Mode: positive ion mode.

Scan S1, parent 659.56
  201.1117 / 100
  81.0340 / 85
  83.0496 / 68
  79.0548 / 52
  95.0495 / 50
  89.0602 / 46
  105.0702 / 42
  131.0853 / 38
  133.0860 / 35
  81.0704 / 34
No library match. No formula scored well. Low-mass fragments fit 131.0853 C10H11+, 105.0702 C8H9+, 95.0495 C6H7O+, 89.0602 C4H9O2+, 83.0496 C5H7O+, 81.0704 C6H9+, 81.0340 C5H5O+, 79.0548 C6H7+. Possible markers: 89.0602 (polyethylene glycol unit). It comes off at 4.3 min.

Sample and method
Species: Homo sapiens
Mass spectrometer: Q Exactive
Run details: material: feces; method: Q Exactive
Data set: AMG SeedGrant
Tags: fecal, American gut, uk gut
Repository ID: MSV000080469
